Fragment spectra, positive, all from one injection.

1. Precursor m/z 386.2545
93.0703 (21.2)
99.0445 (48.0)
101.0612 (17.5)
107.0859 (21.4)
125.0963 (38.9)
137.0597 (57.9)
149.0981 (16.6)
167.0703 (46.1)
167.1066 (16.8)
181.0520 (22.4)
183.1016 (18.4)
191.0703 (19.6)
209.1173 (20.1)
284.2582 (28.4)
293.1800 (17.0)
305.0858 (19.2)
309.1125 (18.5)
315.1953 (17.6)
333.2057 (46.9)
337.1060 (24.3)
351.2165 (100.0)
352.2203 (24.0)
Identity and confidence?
Ion formula probably C20H36NO6+. A better scan would help confirm this. Retention 3.7 min.
Fragment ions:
- 93.0703 C7H9+
- 99.0445 C5H7O2+
- 107.0859 C8H11+
- 125.0963 C8H13O+
- 137.0597 C8H9O2+
- 167.0703 C9H11O3+
- 167.1066 C10H15O2+
- 183.1016 C10H15O3+
- 191.0703 C11H11O3+
- 209.1173 C12H17O3+
- 284.2582 C17H34NO2+
- 315.1953 C20H27O3+ loss of H9NO3
- 333.2057 C20H29O4+ loss of 2 H2O + NH3
- 351.2165 C20H31O5+ loss of H2O + NH3

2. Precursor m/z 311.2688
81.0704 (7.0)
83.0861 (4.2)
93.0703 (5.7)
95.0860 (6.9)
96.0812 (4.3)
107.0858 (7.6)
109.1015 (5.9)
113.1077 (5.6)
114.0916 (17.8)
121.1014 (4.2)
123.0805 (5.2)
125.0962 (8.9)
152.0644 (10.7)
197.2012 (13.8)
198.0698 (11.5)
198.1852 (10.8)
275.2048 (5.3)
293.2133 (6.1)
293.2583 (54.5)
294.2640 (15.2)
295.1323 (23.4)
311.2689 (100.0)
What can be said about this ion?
Ion formula probably C18H35N2O2+. A better scan would help confirm this. Retention 3.9 min.
Fragment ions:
- 81.0704 C6H9+
- 83.0861 C6H11+
- 93.0703 C7H9+
- 95.0860 C7H11+
- 96.0812 C6H10N+
- 107.0858 C8H11+
- 109.1015 C8H13+
- 113.1077 C6H13N2+
- 114.0916 C6H12NO+
- 121.1014 C9H13+
- 123.0805 C8H11O+
- 125.0962 C8H13O+
- 197.2012 C12H25N2+
- 198.1852 C12H24NO+
- 293.2583 C18H33N2O+ loss of H2O
- 311.2689 C18H35N2O2+ precursor

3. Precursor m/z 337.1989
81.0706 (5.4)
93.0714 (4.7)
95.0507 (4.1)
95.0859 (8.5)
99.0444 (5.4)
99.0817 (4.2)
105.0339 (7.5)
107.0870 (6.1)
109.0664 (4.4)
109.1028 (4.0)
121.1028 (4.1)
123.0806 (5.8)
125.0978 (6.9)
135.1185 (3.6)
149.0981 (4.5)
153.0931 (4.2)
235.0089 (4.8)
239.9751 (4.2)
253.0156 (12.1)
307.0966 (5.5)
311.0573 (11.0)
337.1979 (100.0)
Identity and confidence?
Composition C17H30NaO5+; not identified further. Another ion of the same compound would help confirm this. Retention 3.8 min.

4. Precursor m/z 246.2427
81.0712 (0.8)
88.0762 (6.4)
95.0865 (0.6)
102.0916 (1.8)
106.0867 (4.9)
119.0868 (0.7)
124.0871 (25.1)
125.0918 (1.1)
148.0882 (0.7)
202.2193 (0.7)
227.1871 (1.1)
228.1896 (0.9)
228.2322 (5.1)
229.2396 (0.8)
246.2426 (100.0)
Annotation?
Composition C14H32NO2+; not identified further. Retention 3.7 min.

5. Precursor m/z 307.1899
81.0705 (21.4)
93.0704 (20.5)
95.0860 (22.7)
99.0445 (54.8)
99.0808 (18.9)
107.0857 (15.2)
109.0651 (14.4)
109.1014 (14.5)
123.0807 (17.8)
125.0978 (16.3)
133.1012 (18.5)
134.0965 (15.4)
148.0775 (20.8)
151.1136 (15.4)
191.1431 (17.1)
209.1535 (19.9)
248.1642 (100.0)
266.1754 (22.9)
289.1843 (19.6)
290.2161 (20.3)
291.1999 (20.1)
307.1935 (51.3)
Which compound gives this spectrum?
Low-mass fragments fit 134.0965 C9H12N+, 133.1012 C10H13+, 123.0807 C8H11O+, 109.1014 C8H13+, 109.0651 C7H9O+, 107.0857 C8H11+, 99.0808 C6H11O+, 99.0445 C5H7O2+, 95.0860 C7H11+, 93.0704 C7H9+, 81.0705 C6H9+. Retention 3.9 min.

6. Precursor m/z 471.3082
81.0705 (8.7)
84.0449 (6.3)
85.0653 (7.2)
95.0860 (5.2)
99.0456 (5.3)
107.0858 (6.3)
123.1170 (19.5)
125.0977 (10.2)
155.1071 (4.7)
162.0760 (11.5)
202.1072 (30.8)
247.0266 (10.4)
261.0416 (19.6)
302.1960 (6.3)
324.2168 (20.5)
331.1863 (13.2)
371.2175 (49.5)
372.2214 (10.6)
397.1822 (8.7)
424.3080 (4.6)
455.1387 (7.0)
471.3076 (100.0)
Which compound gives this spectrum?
Ion formula probably C24H43N2O7+. A better scan would help confirm this. Retention 3.7 min.
Fragment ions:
- 81.0705 C6H9+
- 84.0449 C4H6NO+
- 85.0653 C5H9O+
- 95.0860 C7H11+
- 107.0858 C8H11+
- 123.1170 C9H15+
- 155.1071 C9H15O2+
- 162.0760 C6H12NO4+
- 202.1072 C9H16NO4+
- 302.1960 C15H28NO5+
- 324.2168 C18H30NO4+
- 331.1863 C15H27N2O6+
- 371.2175 C18H31N2O6+
- 471.3076 C24H43N2O7+ precursor

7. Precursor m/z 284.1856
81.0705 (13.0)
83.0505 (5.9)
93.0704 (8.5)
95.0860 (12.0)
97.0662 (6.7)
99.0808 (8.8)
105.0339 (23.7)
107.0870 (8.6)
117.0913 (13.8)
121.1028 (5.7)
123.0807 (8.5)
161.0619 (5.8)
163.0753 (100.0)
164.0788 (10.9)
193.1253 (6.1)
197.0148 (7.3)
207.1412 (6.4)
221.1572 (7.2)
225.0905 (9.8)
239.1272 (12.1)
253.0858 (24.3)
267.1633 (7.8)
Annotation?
Composition C15H26NO4+; not identified further. Much of the strong signal is not assigned to this ion. Retention 3.8 min.

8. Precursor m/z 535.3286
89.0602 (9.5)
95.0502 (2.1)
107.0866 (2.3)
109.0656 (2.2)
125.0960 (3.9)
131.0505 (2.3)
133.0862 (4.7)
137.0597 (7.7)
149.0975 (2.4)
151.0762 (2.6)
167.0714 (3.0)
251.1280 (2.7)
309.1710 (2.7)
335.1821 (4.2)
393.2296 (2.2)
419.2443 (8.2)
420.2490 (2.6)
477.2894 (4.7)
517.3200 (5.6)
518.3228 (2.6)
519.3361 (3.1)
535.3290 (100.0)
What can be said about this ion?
Precursor loses H2O to 517.3200. Low-mass fragments fit 151.0762 C9H11O2+, 133.0862 C6H13O3+, 109.0656 C7H9O+, 89.0602 C4H9O2+. Often a marker: 133.0862 (polyethylene glycol unit), 89.0602 (polyethylene glycol unit); isomers are possible. Retention 3.8 min.

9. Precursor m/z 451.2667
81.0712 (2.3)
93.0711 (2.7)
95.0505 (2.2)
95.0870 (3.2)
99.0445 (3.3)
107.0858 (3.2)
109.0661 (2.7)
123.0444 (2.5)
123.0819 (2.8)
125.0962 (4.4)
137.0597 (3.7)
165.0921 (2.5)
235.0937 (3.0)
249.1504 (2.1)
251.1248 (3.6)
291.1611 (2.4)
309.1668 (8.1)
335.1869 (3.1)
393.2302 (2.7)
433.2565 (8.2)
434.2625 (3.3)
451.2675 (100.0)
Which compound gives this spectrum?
Ion formula probably C23H40NaO7+. The call may need more than this one scan. Retention 3.9 min.
Fragment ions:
- 99.0445 C5H7O2+
- 107.0858 C8H11+
- 123.0444 C7H7O2+
- 125.0962 C8H13O+
- 137.0597 C8H9O2+
- 165.0921 C10H13O2+
- 235.0937 C11H16NaO4+
- 251.1248 C12H20NaO4+
- 309.1668 C15H26NaO5+
- 433.2565 C23H38NaO6+ loss of H2O
- 451.2675 C23H40NaO7+ precursor

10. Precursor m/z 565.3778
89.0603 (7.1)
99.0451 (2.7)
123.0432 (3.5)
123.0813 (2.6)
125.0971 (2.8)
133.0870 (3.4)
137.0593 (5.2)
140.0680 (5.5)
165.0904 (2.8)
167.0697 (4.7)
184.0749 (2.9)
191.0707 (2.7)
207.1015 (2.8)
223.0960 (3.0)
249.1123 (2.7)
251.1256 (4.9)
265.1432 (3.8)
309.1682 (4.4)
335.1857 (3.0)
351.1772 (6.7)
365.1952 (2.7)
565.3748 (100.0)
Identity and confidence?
Low-mass fragments fit 123.0813 C8H11O+, 89.0603 C4H9O2+. Often a marker: 89.0603 (polyethylene glycol unit); isomers are possible. Retention 3.9 min.

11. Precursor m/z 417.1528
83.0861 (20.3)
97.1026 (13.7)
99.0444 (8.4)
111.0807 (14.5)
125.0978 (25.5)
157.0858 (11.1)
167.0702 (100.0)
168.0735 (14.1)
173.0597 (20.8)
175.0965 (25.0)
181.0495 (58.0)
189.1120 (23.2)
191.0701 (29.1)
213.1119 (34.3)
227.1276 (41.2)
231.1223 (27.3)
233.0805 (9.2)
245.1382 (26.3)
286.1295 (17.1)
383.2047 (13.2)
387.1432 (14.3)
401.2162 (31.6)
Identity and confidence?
Ion formula probably C22H25O8+. Retention 3.8 min.
Fragment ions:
- 83.0861 C6H11+
- 99.0444 C5H7O2+
- 111.0807 C7H11O+
- 157.0858 C8H13O3+
- 167.0702 C9H11O3+
- 173.0597 C11H9O2+
- 175.0965 C8H15O4+
- 181.0495 C9H9O4+
- 189.1120 C9H17O4+
- 191.0701 C11H11O3+
- 213.1119 C11H17O4+
- 227.1276 C12H19O4+
- 231.1223 C11H19O5+
- 233.0805 C13H13O4+
- 387.1432 C21H23O7+ loss of CH2O

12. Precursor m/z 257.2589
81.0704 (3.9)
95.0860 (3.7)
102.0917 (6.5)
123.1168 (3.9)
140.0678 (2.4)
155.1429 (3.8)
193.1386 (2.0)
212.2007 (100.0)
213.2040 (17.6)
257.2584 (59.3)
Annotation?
[M+H]+ of C15H32N2O, probably N-[3-(dimethylamino)propyl]decanamide, CCCCCCCCCC(=O)NCCCN(C)C. Retention 3.8 min.
Fragment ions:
- 102.0917 C5H12NO+
- 212.2007 C13H26NO+ loss of C2H7N
- 257.2584 C15H33N2O+ precursor
Chance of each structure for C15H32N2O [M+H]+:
- N-[3-(dimethylamino)propyl]decanamide, CCCCCCCCCC(=O)NCCCN(C)C, p=78%
- other, p=22%

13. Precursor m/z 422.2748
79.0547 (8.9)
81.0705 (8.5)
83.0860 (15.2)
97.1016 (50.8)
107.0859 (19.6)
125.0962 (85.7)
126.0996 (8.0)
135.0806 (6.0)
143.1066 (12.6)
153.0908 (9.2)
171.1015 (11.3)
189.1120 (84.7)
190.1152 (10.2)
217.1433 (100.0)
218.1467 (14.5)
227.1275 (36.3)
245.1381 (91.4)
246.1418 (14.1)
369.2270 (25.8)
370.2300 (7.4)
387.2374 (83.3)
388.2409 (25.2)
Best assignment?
Ion formula probably C20H40NO8+. Retention 3.8 min.
Fragment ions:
- 79.0547 C6H7+
- 81.0705 C6H9+
- 83.0860 C6H11+
- 97.1016 C7H13+
- 107.0859 C8H11+
- 125.0962 C8H13O+
- 135.0806 C9H11O+
- 143.1066 C8H15O2+
- 153.0908 C9H13O2+
- 171.1015 C9H15O3+
- 189.1120 C9H17O4+
- 217.1433 C11H21O4+
- 227.1275 C12H19O4+
- 245.1381 C12H21O5+
- 369.2270 C20H33O6+ loss of 2 H2O + NH3
- 387.2374 C20H35O7+ loss of H2O + NH3

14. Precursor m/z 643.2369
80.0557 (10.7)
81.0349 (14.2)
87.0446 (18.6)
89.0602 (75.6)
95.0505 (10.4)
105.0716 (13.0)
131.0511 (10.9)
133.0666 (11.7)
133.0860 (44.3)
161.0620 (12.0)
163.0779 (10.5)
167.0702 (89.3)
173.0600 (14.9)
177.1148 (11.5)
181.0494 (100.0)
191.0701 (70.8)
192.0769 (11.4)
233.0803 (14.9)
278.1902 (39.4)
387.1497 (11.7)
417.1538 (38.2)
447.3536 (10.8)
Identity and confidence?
Ion C33H39O13+, likely [M+H]+ of C33H38O13; structure open. Retention 3.8 min.
Fragment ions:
- 87.0446 C4H7O2+
- 89.0602 C4H9O2+
- 133.0860 C6H13O3+
- 167.0702 C9H11O3+
- 173.0600 C11H9O2+
- 181.0494 C9H9O4+
- 191.0701 C11H11O3+
- 233.0803 C13H13O4+
- 387.1497 C14H27O12+
- 417.1538 C22H25O8+

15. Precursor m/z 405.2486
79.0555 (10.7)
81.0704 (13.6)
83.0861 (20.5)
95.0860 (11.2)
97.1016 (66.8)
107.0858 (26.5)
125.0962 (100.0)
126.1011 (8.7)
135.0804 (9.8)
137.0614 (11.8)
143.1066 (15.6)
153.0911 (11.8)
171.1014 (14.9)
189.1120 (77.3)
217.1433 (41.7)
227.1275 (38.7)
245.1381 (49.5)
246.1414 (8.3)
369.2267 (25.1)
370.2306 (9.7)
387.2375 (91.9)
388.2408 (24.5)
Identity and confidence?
Ion formula probably C20H37O8+. Retention 3.9 min.
Fragment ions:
- 81.0704 C6H9+
- 83.0861 C6H11+
- 95.0860 C7H11+
- 97.1016 C7H13+
- 107.0858 C8H11+
- 125.0962 C8H13O+
- 135.0804 C9H11O+
- 143.1066 C8H15O2+
- 153.0911 C9H13O2+
- 171.1014 C9H15O3+
- 189.1120 C9H17O4+
- 217.1433 C11H21O4+
- 227.1275 C12H19O4+
- 245.1381 C12H21O5+
- 369.2267 C20H33O6+ loss of 2 H2O
- 387.2375 C20H35O7+ loss of H2O

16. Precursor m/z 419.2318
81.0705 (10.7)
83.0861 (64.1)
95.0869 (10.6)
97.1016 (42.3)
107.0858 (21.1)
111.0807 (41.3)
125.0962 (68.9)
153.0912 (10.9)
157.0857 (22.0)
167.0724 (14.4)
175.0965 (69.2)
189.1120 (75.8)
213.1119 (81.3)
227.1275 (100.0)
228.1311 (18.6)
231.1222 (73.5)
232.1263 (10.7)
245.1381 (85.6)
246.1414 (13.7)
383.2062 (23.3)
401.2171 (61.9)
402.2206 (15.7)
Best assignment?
Low-mass fragments fit 125.0962 C8H13O+, 111.0807 C7H11O+, 107.0858 C8H11+, 97.1016 C7H13+, 83.0861 C6H11+, 81.0705 C6H9+. Retention 3.8 min.

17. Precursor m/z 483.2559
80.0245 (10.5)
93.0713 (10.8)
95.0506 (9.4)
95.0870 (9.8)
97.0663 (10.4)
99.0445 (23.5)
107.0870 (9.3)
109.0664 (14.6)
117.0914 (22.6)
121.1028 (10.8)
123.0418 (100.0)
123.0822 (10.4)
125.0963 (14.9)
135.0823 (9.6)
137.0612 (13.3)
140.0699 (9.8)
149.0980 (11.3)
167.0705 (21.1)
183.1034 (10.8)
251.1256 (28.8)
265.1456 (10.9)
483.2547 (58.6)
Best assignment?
Ion C23H40NaO9+, likely [M+Na]+ of C23H40O9; structure open. Another ion of the same compound would help confirm this. Retention 3.9 min.
Fragment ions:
- 99.0445 C5H7O2+
- 117.0914 C6H13O2+
- 123.0418 C5H8NaO2+
- 125.0963 C8H13O+
- 167.0705 C9H11O3+
- 251.1256 C12H20NaO4+
- 483.2547 C23H40NaO9+ precursor

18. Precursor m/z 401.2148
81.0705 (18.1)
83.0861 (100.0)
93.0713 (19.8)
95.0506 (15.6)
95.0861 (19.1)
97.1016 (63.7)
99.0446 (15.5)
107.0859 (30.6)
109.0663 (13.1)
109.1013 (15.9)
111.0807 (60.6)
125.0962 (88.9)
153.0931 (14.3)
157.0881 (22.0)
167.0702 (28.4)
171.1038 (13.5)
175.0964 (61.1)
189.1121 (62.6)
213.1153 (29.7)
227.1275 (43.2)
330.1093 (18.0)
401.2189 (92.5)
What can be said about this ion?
Tentatively (AA-BD)2 cylic, O=C1CCCCC(=O)OCCCCOC(=O)CCCCC(=O)OCCCCO1 or a related isomer (C20H32O8, [M+H]+). A better scan would help confirm this. Retention 3.9 min.
Fragment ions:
- 81.0705 C6H9+
- 83.0861 C6H11+
- 95.0861 C7H11+
- 97.1016 C7H13+
- 99.0446 C5H7O2+
- 107.0859 C8H11+
- 109.1013 C8H13+
- 111.0807 C7H11O+
- 125.0962 C8H13O+
- 167.0702 C9H11O3+
- 175.0964 C8H15O4+
- 189.1121 C9H17O4+
- 227.1275 C12H19O4+
- 401.2189 C20H33O8+ precursor
Chance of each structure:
- (AA-BD)2 cylic, O=C1CCCCC(=O)OCCCCOC(=O)CCCCC(=O)OCCCCO1 as [M+H]+, p=40%
- (AA-BD)2 linear, O=C(O)CCCCC(=O)OCCCCOC(=O)CCCCC(=O)OCCCCO as [M+H-H2O]+, p=3%
- other, p=57%

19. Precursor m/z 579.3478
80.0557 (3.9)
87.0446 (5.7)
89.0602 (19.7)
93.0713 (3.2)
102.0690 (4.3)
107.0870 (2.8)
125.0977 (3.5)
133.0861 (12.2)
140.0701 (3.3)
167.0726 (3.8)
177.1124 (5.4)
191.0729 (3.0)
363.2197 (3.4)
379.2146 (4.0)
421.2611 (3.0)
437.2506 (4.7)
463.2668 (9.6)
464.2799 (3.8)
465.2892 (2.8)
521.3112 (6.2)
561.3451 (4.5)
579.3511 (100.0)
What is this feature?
Low-mass fragments fit 133.0861 C6H13O3+, 89.0602 C4H9O2+, 87.0446 C4H7O2+. Often a marker: 133.0861 (polyethylene glycol unit), 89.0602 (polyethylene glycol unit); isomers are possible. Retention 3.9 min.

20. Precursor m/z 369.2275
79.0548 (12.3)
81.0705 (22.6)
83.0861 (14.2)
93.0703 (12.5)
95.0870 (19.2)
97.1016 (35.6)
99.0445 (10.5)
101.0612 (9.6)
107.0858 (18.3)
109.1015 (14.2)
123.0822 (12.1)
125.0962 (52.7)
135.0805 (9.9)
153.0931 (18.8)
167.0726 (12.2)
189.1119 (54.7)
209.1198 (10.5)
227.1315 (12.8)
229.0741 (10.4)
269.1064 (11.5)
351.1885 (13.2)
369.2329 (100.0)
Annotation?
Low-mass fragments fit 135.0805 C9H11O+, 125.0962 C8H13O+, 109.1015 C8H13+, 107.0858 C8H11+, 99.0445 C5H7O2+, 97.1016 C7H13+, 93.0703 C7H9+, 83.0861 C6H11+, 81.0705 C6H9+, 79.0548 C6H7+. Formula candidates: C20H33O6+ (score 0.46, explains 61%). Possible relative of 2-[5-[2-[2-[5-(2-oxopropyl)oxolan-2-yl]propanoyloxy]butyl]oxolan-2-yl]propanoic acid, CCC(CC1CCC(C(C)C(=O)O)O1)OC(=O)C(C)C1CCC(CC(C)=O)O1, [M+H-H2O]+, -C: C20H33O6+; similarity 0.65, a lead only. Retention 3.8 min.

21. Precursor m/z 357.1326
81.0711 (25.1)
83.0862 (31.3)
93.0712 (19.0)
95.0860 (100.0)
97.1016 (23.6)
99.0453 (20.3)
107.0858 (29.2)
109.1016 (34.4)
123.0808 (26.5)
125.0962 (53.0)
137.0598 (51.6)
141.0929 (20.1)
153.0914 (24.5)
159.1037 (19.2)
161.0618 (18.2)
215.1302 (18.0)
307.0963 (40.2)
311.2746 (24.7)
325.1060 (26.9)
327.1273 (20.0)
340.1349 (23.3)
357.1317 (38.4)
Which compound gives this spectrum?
Ion C20H21O6+, likely [M+H]+ of C20H20O6; structure open. Retention 3.9 min.

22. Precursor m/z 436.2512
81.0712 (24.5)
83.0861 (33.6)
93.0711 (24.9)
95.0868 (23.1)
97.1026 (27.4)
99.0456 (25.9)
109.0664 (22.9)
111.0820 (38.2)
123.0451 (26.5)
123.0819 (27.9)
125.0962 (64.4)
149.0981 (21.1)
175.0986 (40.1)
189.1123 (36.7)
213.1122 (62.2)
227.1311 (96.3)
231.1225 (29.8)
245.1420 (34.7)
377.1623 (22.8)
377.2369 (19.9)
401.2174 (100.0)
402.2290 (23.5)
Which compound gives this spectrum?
Low-mass fragments fit 125.0962 C8H13O+, 83.0861 C6H11+. Retention 3.9 min.

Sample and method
Listed for the study as a whole: Homo sapiens, environmental samples
Instrument: Orbitrap (Q-Exactive)
Study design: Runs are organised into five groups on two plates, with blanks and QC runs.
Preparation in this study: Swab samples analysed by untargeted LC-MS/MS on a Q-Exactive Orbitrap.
This injection: material: swab
Repository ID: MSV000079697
